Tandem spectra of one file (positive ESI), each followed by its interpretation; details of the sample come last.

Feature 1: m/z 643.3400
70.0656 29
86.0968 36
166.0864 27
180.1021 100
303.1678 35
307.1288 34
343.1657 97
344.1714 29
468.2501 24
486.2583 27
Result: Low-mass fragments fit 86.0968 C5H12N+, 70.0656 C4H8N+. Retention 183 s.

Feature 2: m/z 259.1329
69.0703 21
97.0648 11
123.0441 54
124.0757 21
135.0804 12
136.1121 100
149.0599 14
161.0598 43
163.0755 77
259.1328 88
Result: Ion formula C16H19O3+; adduct and structure open. Retention 189 s.
Annotated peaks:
259.1328 precursor
163.0755 C10H11O2+ (loss of C6H8O)
161.0598 C10H9O2+ (loss of C6H10O)
149.0599 C9H9O2+
135.0804 C9H11O+
123.0441 C7H7O2+
97.0648 C6H9O+
69.0703 C5H9+

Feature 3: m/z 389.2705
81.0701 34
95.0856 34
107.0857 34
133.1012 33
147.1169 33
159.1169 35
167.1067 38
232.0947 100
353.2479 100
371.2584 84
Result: Tentative composition C24H37O4+. Likely class: Steroids and steroid derivatives. Retention 191 s.
Annotated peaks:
371.2584 C24H35O3+ (loss of H2O)
353.2479 C24H33O2+ (loss of 2 H2O)
167.1067 C10H15O2+
159.1169 C12H15+
147.1169 C11H15+
133.1012 C10H13+
107.0857 C8H11+
95.0856 C7H11+
81.0701 C6H9+

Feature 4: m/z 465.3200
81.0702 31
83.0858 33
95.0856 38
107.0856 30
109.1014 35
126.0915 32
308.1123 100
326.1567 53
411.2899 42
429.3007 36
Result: Ion C27H45O6+, likely [M+H]+ of C27H44O6; structure open. Retention 196 s.
Annotated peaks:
429.3007 C27H41O4+ (loss of 2 H2O)
411.2899 C27H39O3+ (loss of 3 H2O)
109.1014 C8H13+
107.0856 C8H11+
95.0856 C7H11+
83.0858 C6H11+
81.0702 C6H9+

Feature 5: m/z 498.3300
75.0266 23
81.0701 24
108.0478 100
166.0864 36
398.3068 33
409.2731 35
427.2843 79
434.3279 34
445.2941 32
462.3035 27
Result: Low-mass fragments fit 81.0701 C6H9+. Retention 200 s.

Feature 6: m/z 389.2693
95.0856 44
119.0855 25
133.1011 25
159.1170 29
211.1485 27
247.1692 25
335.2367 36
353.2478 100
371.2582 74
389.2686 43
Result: Likely CC(CCC(=O)O)C1CCC2C3C(O)C(O)C4CC(O)CCC4(C)C3CC(O)C12C or a close isomer (C24H40O6, [M+H-2H2O]+). Likely class: Steroids and steroid derivatives. Retention 201 s.
Annotated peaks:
389.2686 precursor
371.2582 C24H35O3+ (loss of H2O)
353.2478 C24H33O2+ (loss of 2 H2O)
335.2367 C24H31O+ (loss of 3 H2O)
247.1692 C16H23O2+
211.1485 C16H19+
159.1170 C12H15+
133.1011 C10H13+
119.0855 C9H11+
95.0856 C7H11+
Candidates, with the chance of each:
3beta,7alpha,12alpha-Trihydroxychol-5-en-24-oic Acid, CC(CCC(=O)O)C1CCC2C3C(O)C=C4CC(O)CCC4(C)C3CC(O)C12C as [M+H-H2O]+: 11%
CC(CCC(=O)O)C1CCC2C3C(O)C(O)C4CC(O)CCC4(C)C3CC(O)C12C as [M+H-2H2O]+: 5%
CC(CCC(=O)O)C1CCC2C3C(=O)C(O)C4CC(O)CCC4(C)C3CCC12C as [M+H-H2O]+: 4%
something else: 80%

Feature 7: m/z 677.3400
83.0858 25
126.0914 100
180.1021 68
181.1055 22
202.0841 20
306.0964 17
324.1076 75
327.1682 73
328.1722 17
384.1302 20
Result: Low-mass fragments fit 83.0858 C6H11+. Retention 204 s.

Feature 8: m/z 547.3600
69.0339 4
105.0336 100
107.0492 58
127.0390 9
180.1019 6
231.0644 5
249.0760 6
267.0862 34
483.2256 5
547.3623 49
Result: Ion C30H52NaO7+, likely [M+Na]+ of C30H52O7; structure open. This scan alone may not settle the call. Retention 205 s.
Annotated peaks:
547.3623 precursor
267.0862 C13H15O6+
249.0760 C13H13O5+
231.0644 C13H11O4+
127.0390 C6H7O3+
107.0492 C7H7O+
105.0336 C7H5O+

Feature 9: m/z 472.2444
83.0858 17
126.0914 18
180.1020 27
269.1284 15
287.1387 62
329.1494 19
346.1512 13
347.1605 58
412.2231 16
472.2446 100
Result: Tentative composition C25H34N3O6+. Retention 208 s.
Annotated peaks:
472.2446 precursor
412.2231 C23H30N3O4+ (loss of C2H4O2)
347.1605 C18H23N2O5+
346.1512 C18H22N2O5+•
329.1494 C18H21N2O4+
287.1387 C16H19N2O3+
269.1284 C16H17N2O2+
180.1020 C10H14NO2+
126.0914 C7H12NO+
83.0858 C6H11+

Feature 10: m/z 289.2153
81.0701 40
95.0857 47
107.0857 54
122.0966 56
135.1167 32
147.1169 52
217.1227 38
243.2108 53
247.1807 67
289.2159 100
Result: Tentative composition C19H29O2+. This scan alone may not settle the call. Retention 209 s.
Annotated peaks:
289.2159 precursor
243.2108 C18H27+ (loss of CH2O2)
217.1227 C14H17O2+ (loss of C5H12)
147.1169 C11H15+
135.1167 C10H15+
107.0857 C8H11+
95.0857 C7H11+
81.0701 C6H9+

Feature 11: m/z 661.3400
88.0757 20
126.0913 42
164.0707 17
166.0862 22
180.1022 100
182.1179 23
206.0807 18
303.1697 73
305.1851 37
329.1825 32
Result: Tentative composition C33H49N4O10+. This scan alone may not settle the call. Retention 210 s.
Annotated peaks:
305.1851 C17H25N2O3+
303.1697 C17H23N2O3+
206.0807 C11H12NO3+
182.1179 C10H16NO2+
180.1022 C10H14NO2+
166.0862 C9H12NO2+
164.0707 C9H10NO2+
126.0913 C7H12NO+
88.0757 C4H10NO+

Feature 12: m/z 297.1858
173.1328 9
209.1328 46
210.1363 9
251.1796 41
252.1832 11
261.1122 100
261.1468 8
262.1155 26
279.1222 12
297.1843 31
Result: Tentative composition C20H25O2+. This ion alone may not settle the call. Much of the strong signal is not assigned to this ion. Retention 214 s.

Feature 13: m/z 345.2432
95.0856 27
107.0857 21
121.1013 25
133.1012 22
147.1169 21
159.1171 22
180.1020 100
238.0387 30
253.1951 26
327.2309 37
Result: Tentative composition C22H33O3+. Retention 217 s.
Annotated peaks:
327.2309 C22H31O2+ (loss of H2O)
253.1951 C19H25+ (loss of C3H8O3)
159.1171 C12H15+
147.1169 C11H15+
133.1012 C10H13+
121.1013 C9H13+
107.0857 C8H11+
95.0856 C7H11+

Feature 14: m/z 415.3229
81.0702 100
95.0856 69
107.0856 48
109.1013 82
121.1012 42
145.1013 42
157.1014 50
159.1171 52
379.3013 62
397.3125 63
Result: Mass differences fit H2O to 397.3125, 2 H2O to 379.3013. Low-mass fragments fit 159.1171 C12H15+, 157.1014 C12H13+, 145.1013 C11H13+, 121.1012 C9H13+, 109.1013 C8H13+, 107.0856 C8H11+, 95.0856 C7H11+, 81.0702 C6H9+. Retention 220 s.

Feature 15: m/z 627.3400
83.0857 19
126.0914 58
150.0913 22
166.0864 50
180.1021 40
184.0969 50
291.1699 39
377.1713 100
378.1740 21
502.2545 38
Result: Ion C33H47N4O8+, likely [M+H]+ of C33H46N4O8; structure open. Likely class: Tetrapyrroles and derivatives. Retention 220 s.
Annotated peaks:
502.2545 C26H36N3O7+
377.1713 C19H25N2O6+
291.1699 C16H23N2O3+
184.0969 C9H14NO3+
180.1021 C10H14NO2+
166.0864 C9H12NO2+
150.0913 C9H12NO+
126.0914 C7H12NO+
83.0857 C6H11+

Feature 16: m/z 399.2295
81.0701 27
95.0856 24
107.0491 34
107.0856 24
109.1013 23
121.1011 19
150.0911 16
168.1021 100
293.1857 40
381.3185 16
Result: Tentative composition C23H31N2O4+. This scan alone may not settle the call. Retention 223 s.
Annotated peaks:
293.1857 C16H25N2O3+
168.1021 C9H14NO2+
150.0911 C9H12NO+
121.1011 C9H13+
109.1013 C8H13+
107.0856 C8H11+
107.0491 C7H7O+
95.0856 C7H11+
81.0701 C6H9+

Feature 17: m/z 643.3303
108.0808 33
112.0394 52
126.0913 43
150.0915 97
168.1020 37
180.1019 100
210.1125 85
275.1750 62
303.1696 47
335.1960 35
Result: Low-mass fragments fit 112.0394 C5H6NO2+, 108.0808 C7H10N+. Retention 223 s.

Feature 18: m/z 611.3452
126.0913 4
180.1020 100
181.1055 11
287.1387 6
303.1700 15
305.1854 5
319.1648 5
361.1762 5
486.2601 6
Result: Ion C33H47N4O7+, likely [M+H]+ of C33H46N4O7; structure open. Likely class: Tetrapyrroles and derivatives. Retention 224 s.
Annotated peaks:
486.2601 C26H36N3O6+
361.1762 C19H25N2O5+
319.1648 C17H23N2O4+
305.1854 C17H25N2O3+
303.1700 C17H23N2O3+
287.1387 C16H19N2O3+
180.1020 C10H14NO2+

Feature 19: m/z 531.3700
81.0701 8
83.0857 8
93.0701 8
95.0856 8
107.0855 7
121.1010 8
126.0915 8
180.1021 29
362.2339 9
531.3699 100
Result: Low-mass fragments fit 121.1010 C9H13+, 107.0855 C8H11+, 95.0856 C7H11+, 93.0701 C7H9+, 83.0857 C6H11+, 81.0701 C6H9+. Retention 224 s.

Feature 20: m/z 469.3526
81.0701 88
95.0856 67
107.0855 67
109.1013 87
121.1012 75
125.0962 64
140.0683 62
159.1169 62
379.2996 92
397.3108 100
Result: Ion C27H49O6+, likely [M+H]+ of C27H48O6; structure open. Likely class: Steroids and steroid derivatives. Retention 225 s.
Annotated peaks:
397.3108 C27H41O2+ (loss of H8O4)
379.2996 C27H39O+ (loss of H10O5)
159.1169 C12H15+
125.0962 C8H13O+
121.1012 C9H13+
109.1013 C8H13+
107.0855 C8H11+
95.0856 C7H11+
81.0701 C6H9+

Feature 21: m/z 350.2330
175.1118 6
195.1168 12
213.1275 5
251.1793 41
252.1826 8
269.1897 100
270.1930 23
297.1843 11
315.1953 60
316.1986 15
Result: [M+NH4]+ of C20H28O4; a weak lead is CC(C)(O)c1ccc2c(c1)C(O)CC1C(C)(C(=O)O)CCCC21C or something close to it. Retention 227 s.
Annotated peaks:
315.1953 C20H27O3+ (loss of H2O + NH3)
297.1843 C20H25O2+ (loss of 2 H2O + NH3)
269.1897 C19H25O+ (loss of CH7NO3)
251.1793 C19H23+ (loss of CH9NO4)
175.1118 C12H15O+
Candidates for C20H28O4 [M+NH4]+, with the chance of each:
CC(C)(O)c1ccc2c(c1)C(O)CC1C(C)(C(=O)O)CCCC21C: 28%
CC(CO)c1ccc2c(c1)C(O)CC1C(C)(C(=O)O)CCCC21C: 12%
1beta,7beta-Dihydroxydehydroabietic acid, CC(C)c1ccc2c(c1)C(O)CC1C(C)(C(=O)O)CCC(O)C21C: 5%
CC(C)(O)c1ccc2c(c1)CCC1C(C)(C(=O)O)CCC(O)C21C: 3%
CC(O)(CO)c1ccc2c(c1)CCC1C(C)(C(=O)O)CCCC21C: 3%
something else: 49%

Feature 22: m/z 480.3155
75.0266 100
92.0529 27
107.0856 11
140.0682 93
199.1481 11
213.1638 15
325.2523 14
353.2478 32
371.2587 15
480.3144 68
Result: Tentative composition C27H46NO4S+. Retention 227 s.
Annotated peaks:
480.3144 precursor
371.2587 C24H35O3+
353.2478 C24H33O2+
325.2523 C23H33O+
213.1638 C16H21+
199.1481 C15H19+
107.0856 C8H11+
92.0529 C3H10NS+
75.0266 C3H7S+
Candidates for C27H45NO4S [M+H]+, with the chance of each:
CSCCNC(=O)CCC(C)C1CCC2C3C(O)CC4CC(O)CCC4(C)C3CC(=O)C12C (in silico): 17%
something else: 83%

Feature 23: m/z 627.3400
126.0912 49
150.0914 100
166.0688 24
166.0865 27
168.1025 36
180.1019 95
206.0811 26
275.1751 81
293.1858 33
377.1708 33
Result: Ion C33H47N4O8+, likely [M+H]+ of C33H46N4O8; structure open. Likely class: Tetrapyrroles and derivatives. This scan alone may not settle the call. Retention 232 s.
Annotated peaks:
377.1708 C19H25N2O6+
293.1858 C16H25N2O3+
275.1751 C16H23N2O2+
206.0811 C11H12NO3+
180.1019 C10H14NO2+
168.1025 C9H14NO2+
166.0865 C9H12NO2+
150.0914 C9H12NO+
126.0912 C7H12NO+

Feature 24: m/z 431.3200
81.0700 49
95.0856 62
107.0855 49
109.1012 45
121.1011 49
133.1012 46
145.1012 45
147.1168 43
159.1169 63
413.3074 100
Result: Low-mass fragments fit 159.1169 C12H15+, 147.1168 C11H15+, 145.1012 C11H13+, 133.1012 C10H13+, 121.1011 C9H13+, 109.1012 C8H13+, 107.0855 C8H11+, 95.0856 C7H11+, 81.0700 C6H9+. Candidate ion formulas, none certain: C24H47O4S+, score 0.20. Retention 238 s.

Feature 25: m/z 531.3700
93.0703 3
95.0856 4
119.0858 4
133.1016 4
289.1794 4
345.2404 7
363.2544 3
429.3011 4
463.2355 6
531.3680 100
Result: Tentative composition C32H51O6+. This scan alone may not settle the call. Retention 246 s.
Annotated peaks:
531.3680 precursor
429.3011 C27H41O4+
363.2544 C22H35O4+
345.2404 C22H33O3+
289.1794 C18H25O3+
133.1016 C10H13+
119.0858 C9H11+
95.0856 C7H11+
93.0703 C7H9+

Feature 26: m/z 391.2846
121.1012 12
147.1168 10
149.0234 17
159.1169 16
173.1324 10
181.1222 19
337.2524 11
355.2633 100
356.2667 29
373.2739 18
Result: Likely cholic acid, CC(CCC(=O)O)C1CCC2C3C(O)CC4CC(O)CCC4(C)C3CC(O)C12C or a close isomer (C24H40O5, [M+H-H2O]+). Likely class: Steroids and steroid derivatives. Retention 247 s.
Annotated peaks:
373.2739 C24H37O3+ (loss of H2O)
355.2633 C24H35O2+ (loss of 2 H2O)
337.2524 C24H33O+ (loss of 3 H2O)
181.1222 C11H17O2+
173.1324 C13H17+
159.1169 C12H15+
149.0234 C8H5O3+
147.1168 C11H15+
121.1012 C9H13+
Candidates, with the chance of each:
cholic acid, CC(CCC(=O)O)C1CCC2C3C(O)CC4CC(O)CCC4(C)C3CC(O)C12C as [M+H-H2O]+: 35%
CC(CCC(=O)O)C1CCC2C3CCC4CC(O)CCC4(C)C34OC4CC12C as [M+H]+: 4%
3beta-Hydroxy-11-oxo-5beta-cholan-24-oic Acid, CC(CCC(=O)O)C1CCC2C3CCC4CC(O)CCC4(C)C3C(=O)CC12C as [M+H]+: 4%
CC(CCC(=O)O)C1CCC2C3C(O)CC4CC(O)CCC4(C)C3C(O)CC12C as [M+H-H2O]+: 4%
3alpha,12alpha,15alpha-Trihydroxy-5beta-cholan-24-oic Acid, CC(CCC(=O)O)C1CC(O)C2C3CCC4CC(O)CCC4(C)C3CC(O)C12C as [M+H-H2O]+: 4%
something else: 49%

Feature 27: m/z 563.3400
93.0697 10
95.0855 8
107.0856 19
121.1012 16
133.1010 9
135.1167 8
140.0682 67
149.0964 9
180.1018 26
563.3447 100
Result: Low-mass fragments fit 149.0964 C10H13O+, 135.1167 C10H15+, 133.1010 C10H13+, 121.1012 C9H13+, 107.0856 C8H11+, 95.0855 C7H11+, 93.0697 C7H9+. Retention 252 s.

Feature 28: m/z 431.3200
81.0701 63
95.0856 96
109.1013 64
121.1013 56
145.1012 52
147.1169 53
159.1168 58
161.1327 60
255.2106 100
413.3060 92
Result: Low-mass fragments fit 161.1327 C12H17+, 159.1168 C12H15+, 147.1169 C11H15+, 145.1012 C11H13+, 121.1013 C9H13+, 109.1013 C8H13+, 95.0856 C7H11+, 81.0701 C6H9+. Retention 253 s.

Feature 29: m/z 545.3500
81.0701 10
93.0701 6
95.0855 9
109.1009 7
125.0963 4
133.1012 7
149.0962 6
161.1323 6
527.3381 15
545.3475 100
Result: Tentative composition C32H49O7+. This scan alone may not settle the call. Retention 255 s.
Annotated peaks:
545.3475 precursor
527.3381 C32H47O6+ (loss of H2O)
161.1323 C12H17+
149.0962 C10H13O+
133.1012 C10H13+
125.0963 C8H13O+
109.1009 C8H13+
95.0855 C7H11+
93.0701 C7H9+
81.0701 C6H9+

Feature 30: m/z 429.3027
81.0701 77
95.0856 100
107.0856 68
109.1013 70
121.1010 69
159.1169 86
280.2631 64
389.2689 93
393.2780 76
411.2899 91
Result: Ion formula C27H41O4+; adduct and structure open. This scan alone may not settle the call. Retention 256 s.
Annotated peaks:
411.2899 C27H39O3+ (loss of H2O)
393.2780 C27H37O2+ (loss of 2 H2O)
389.2689 C24H37O4+ (loss of C3H4)
159.1169 C12H15+
121.1010 C9H13+
109.1013 C8H13+
107.0856 C8H11+
95.0856 C7H11+
81.0701 C6H9+

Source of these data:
Organism or sample type: Rattus norvegicus
MS platform: Q Exactive
Material: feces
Title: ONR RatStudy
